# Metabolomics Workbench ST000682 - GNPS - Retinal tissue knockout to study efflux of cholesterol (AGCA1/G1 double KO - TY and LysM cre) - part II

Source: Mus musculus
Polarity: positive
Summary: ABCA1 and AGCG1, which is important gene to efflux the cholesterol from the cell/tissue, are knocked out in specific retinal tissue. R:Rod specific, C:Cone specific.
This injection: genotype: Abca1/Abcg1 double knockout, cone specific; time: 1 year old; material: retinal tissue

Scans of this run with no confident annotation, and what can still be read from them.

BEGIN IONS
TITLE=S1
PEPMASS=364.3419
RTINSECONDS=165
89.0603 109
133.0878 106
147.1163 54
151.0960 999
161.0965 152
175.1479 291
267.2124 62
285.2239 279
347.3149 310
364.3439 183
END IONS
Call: Tentatively 2-[2-(2-tetradecoxyethoxy)ethoxy]ethanol, CCCCCCCCCCCCCCOCCOCCOCCO or a related isomer (C20H42O4, [M+NH4]+). Likely class: Organooxygen compounds. A better scan would help confirm this.
Structure candidates for C20H42O4 [M+NH4]+, most likely first: 0.63 2-[2-(2-tetradecoxyethoxy)ethoxy]ethanol, CCCCCCCCCCCCCCOCCOCCOCCO | 0.37 other
Annotated peaks: 364.3439: C20H46NO4+ (precursor) | 347.3149: C20H43O4+ loss of NH3 | 175.1479: C13H19+ | 151.0960: C6H15O4+ | 147.1163: C11H15+

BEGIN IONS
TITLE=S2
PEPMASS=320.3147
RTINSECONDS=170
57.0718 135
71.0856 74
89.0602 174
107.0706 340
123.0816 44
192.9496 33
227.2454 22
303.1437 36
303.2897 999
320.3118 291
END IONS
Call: Tentatively 2-(2-tetradecoxyethoxy)ethanol, CCCCCCCCCCCCCCOCCOCCO or a related isomer (C18H38O3, [M+NH4]+).
Structure candidates for C18H38O3 [M+NH4]+, most likely first: 0.59 2-(2-tetradecoxyethoxy)ethanol, CCCCCCCCCCCCCCOCCOCCO | 0.41 other
Annotated peaks: 303.2897: C18H39O3+ loss of NH3 | 107.0706: C4H11O3+ | 71.0856: C5H11+

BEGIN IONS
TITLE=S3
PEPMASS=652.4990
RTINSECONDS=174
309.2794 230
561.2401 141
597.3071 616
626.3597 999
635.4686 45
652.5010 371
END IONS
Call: Composition C34H70NO10+; not identified further. A better scan would help confirm this. Some main peaks are unassigned, so the spectrum may be mixed.

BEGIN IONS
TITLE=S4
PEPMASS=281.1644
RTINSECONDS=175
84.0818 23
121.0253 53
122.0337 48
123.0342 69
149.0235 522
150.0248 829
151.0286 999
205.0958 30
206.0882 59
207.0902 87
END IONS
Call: Best ion formula, uncertain: C16H23O4+. What was isolated is the M+2 isotope of that ion.

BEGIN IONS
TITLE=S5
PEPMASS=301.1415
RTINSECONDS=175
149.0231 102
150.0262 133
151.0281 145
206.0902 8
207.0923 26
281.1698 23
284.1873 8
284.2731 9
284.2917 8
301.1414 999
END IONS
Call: Composition C16H22NaO4+; not identified further.

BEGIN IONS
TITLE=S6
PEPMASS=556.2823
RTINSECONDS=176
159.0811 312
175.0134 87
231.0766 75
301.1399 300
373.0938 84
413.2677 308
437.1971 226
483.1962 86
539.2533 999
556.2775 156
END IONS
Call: Mass differences fit NH3 to 539.2533.

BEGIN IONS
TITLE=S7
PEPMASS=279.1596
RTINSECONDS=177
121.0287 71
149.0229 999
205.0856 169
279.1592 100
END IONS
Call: Tentatively Dibutyl phthalate, CCCCOC(=O)c1ccccc1C(=O)OCCCC or a related isomer (C16H22O4, [M+H]+). Likely class: Benzene and substituted derivatives.
Structure candidates for C16H22O4 [M+H]+, most likely first: 0.41 Dibutyl phthalate, CCCCOC(=O)c1ccccc1C(=O)OCCCC | 0.10 Octyl hydrogen phthalate, CCCCCCCCOC(=O)c1ccccc1C(=O)O | 0.08 Butyl isobutyl phthalate, CCCCOC(=O)c1ccccc1C(=O)OCC(C)C | 0.05 Diisobutyl phthalate, CC(C)COC(=O)c1ccccc1C(=O)OCC(C)C | 0.36 other
Annotated peaks: 279.1592: C16H23O4+ (precursor) | 205.0856: C12H13O3+ loss of C4H10O | 149.0229: C8H5O3+ | 121.0287: C7H5O2+

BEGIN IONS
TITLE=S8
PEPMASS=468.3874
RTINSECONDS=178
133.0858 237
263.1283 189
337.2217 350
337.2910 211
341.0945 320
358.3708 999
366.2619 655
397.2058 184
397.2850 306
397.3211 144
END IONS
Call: Best ion formula, uncertain: C24H54NO7+. A better scan would help confirm this.

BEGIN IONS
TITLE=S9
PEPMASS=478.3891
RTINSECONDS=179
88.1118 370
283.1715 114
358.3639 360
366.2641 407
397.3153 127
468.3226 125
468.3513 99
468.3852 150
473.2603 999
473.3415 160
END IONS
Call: Best ion formula, uncertain: C29H52NO4+. Some main peaks are unassigned, so the spectrum may be mixed.

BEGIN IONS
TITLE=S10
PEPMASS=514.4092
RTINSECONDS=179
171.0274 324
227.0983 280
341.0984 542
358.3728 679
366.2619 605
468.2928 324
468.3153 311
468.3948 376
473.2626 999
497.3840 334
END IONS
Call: Mass differences fit NH3 to 497.3840.

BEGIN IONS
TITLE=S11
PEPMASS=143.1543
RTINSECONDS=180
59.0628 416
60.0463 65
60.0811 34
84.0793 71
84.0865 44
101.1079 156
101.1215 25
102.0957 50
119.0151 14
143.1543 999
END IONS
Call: Best ion formula, uncertain: C8H19N2+. The call may need more than this one scan.

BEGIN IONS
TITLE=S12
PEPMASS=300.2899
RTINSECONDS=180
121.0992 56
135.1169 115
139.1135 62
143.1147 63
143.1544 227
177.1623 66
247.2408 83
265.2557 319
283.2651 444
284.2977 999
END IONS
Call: Composition C18H38NO2+; not identified further. A better scan would help confirm this. Some main peaks are unassigned, so the spectrum may be mixed.

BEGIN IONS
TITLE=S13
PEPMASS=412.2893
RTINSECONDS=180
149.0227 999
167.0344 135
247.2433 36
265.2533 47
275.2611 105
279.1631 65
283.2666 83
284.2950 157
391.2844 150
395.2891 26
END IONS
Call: Ranked ion formulas (unconfirmed): C23H42NO3S+, score 0.41.

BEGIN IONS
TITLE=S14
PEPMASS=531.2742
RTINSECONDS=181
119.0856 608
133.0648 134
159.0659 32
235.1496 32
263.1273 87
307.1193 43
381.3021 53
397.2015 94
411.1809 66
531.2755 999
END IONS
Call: Best ion formula, uncertain: C33H39O6+. This ion alone may not settle the call.
Annotated peaks: 531.2755: C33H39O6+ (precursor) | 411.1809: C24H27O6+ | 397.2015: C24H29O5+ | 307.1193: C16H19O6+ | 263.1273: C15H19O4+ | 159.0659: C7H11O4+ | 133.0648: C9H9O+ | 119.0856: C9H11+

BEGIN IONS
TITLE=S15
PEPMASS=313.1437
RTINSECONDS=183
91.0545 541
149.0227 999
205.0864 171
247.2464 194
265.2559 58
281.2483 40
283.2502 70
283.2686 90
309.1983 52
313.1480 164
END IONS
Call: Likely Benzyl butyl phthalate, CCCCOC(=O)c1ccccc1C(=O)OCc1ccccc1 or a close isomer (C19H20O4, [M+H]+). A better scan would help confirm this.
Structure candidates for C19H20O4 [M+H]+, most likely first: 0.39 Benzyl butyl phthalate, CCCCOC(=O)c1ccccc1C(=O)OCc1ccccc1 | 0.61 other
Annotated peaks: 205.0864: C12H13O3+ | 149.0227: C8H5O3+ | 91.0545: C7H7+

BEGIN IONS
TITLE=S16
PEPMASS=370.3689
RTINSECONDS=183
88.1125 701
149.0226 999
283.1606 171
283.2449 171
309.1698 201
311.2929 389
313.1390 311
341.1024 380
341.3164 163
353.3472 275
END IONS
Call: Best ion formula, uncertain: C23H48NO2+. Some main peaks are unassigned, so the spectrum may be mixed.

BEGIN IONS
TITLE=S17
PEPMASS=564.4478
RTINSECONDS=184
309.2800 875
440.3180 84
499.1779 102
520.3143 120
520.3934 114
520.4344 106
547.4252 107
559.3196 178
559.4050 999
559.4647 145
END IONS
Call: Best ion formula, uncertain: C30H62NO8+.

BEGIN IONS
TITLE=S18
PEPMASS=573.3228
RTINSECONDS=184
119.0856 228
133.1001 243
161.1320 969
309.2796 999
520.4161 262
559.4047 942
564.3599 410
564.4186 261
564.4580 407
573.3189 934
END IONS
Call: By mass alone: 161.1320 C12H17+, 119.0856 C9H11+.

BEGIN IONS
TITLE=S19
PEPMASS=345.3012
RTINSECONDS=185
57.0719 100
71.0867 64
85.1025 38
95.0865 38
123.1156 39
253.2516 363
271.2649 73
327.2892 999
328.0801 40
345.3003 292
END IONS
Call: A weak lead: MG 17:0, C20H40O4, [M+H]+.
Annotated peaks: 345.3003: C20H41O4+ (precursor) | 327.2892: C20H39O3+ loss of H2O | 253.2516: C17H33O+ loss of C3H8O3

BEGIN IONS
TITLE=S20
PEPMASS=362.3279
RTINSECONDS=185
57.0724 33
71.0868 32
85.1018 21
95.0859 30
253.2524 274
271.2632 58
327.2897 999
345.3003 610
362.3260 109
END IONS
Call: Likely the lipid MG 17:0 (C20H40O4, [M+NH4]+).
Annotated peaks: 362.3260: C20H44NO4+ (precursor) | 345.3003: C20H41O4+ loss of NH3 | 327.2897: C20H39O3+ loss of H2O + NH3 | 271.2632: C17H35O2+ loss of C3H9NO2 | 253.2524: C17H33O+

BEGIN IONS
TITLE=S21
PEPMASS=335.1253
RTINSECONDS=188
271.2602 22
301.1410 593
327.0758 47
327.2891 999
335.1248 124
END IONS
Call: Best ion formula, uncertain: C19H20NaO4+. This ion alone may not settle the call. Some main peaks are unassigned, so the spectrum may be mixed.

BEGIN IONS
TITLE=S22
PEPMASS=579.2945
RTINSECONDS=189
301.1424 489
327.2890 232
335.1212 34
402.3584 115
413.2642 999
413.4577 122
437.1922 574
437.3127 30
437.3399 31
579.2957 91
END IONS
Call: Best ion formula, uncertain: C32H44NaO8+. A better scan would help confirm this.
Structure candidates for C16H22O4 [2M+Na]+, most likely first: 0.30 Dibutyl phthalate, CCCCOC(=O)c1ccccc1C(=O)OCCCC | 0.08 Octyl hydrogen phthalate, CCCCCCCCOC(=O)c1ccccc1C(=O)O | 0.08 MEHP, CCCCC(CC)COC(=O)c1ccccc1C(=O)O | 0.07 Diisobutyl phthalate, CC(C)COC(=O)c1ccccc1C(=O)OCC(C)C | 0.07 Dibutyl terephthalate, CCCCOC(=O)c1ccc(C(=O)OCCCC)cc1 | 0.40 other
Annotated peaks: 579.2957: C32H44NaO8+ (precursor) | 437.1922: C24H30NaO6+ | 413.2642: C24H38NaO4+ | 327.2890: C20H39O3+

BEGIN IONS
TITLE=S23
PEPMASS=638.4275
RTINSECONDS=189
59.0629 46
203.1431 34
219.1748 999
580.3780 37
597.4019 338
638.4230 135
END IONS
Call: Ranked ion formulas (unconfirmed): C35H60NO9+, score 0.52. If C35H60NO9+: fragments: 597.4019 C33H57O9+, 219.1748 C15H23O+.

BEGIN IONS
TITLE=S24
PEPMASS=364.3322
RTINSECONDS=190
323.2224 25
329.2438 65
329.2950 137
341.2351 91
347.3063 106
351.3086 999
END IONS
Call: Mass differences fit NH3 to 347.3063, H2O + NH3 to 329.2950.

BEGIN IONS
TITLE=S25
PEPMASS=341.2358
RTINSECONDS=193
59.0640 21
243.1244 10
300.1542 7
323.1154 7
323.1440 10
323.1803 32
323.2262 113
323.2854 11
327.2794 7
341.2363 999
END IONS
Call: Ranked ion formulas (unconfirmed): C18H34N2O2P+, score 0.13.

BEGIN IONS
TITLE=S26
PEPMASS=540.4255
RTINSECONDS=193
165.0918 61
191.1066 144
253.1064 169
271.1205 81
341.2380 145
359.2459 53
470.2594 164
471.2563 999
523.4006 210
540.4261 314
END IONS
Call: Best ion formula, uncertain: C31H58NO6+. This ion alone may not settle the call. Some main peaks are unassigned, so the spectrum may be mixed.

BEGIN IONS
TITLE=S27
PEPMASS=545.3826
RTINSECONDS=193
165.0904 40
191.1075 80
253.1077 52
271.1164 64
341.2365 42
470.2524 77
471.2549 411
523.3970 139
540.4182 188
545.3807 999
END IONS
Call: Best ion formula, uncertain: C31H54NaO6+.

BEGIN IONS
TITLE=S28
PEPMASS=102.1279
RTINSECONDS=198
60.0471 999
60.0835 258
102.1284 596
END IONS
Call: Composition C6H16N+; not identified further. Some main peaks are unassigned, so the spectrum may be mixed.

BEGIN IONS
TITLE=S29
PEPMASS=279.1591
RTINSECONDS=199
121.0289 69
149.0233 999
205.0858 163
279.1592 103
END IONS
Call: Tentatively Dibutyl phthalate, CCCCOC(=O)c1ccccc1C(=O)OCCCC or a related isomer (C16H22O4, [M+H]+). Likely class: Benzene and substituted derivatives.
Structure candidates for C16H22O4 [M+H]+, most likely first: 0.41 Dibutyl phthalate, CCCCOC(=O)c1ccccc1C(=O)OCCCC | 0.10 Octyl hydrogen phthalate, CCCCCCCCOC(=O)c1ccccc1C(=O)O | 0.08 Butyl isobutyl phthalate, CCCCOC(=O)c1ccccc1C(=O)OCC(C)C | 0.06 Diisobutyl phthalate, CC(C)COC(=O)c1ccccc1C(=O)OCC(C)C | 0.35 other
Annotated peaks: 279.1592: C16H23O4+ (precursor) | 205.0858: C12H13O3+ loss of C4H10O | 149.0233: C8H5O3+ | 121.0289: C7H5O2+

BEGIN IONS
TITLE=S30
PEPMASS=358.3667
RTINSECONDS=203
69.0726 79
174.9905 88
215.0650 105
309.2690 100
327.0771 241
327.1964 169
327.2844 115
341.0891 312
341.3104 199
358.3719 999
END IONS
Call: Unassigned.

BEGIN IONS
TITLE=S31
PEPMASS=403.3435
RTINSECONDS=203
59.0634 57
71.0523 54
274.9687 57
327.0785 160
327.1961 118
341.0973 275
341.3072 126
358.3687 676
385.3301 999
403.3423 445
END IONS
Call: Best ion formula, uncertain: C23H47O5+.

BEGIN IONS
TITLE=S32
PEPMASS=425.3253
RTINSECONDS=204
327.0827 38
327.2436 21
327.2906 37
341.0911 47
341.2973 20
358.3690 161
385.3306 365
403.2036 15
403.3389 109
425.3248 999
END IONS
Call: Best ion formula, uncertain: C23H46NaO5+. This ion alone may not settle the call.
Annotated peaks: 425.3248: C23H46NaO5+ (precursor) | 385.3306: C23H45O4+ loss of HNaO | 327.2906: C20H39O3+ loss of C3H7NaO2

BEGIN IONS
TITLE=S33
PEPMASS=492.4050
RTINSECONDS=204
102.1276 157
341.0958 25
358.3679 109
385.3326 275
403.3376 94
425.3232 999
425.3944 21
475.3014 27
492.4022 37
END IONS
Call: Best ion formula, uncertain: C30H54NO4+. A better scan would help confirm this. Some main peaks are unassigned, so the spectrum may be mixed.

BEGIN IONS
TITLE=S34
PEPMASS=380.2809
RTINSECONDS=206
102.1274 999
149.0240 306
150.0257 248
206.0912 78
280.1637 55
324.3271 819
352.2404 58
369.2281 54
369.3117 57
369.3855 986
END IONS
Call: Best ion formula, uncertain: C22H38NO4+. Some main peaks are unassigned, so the spectrum may be mixed.
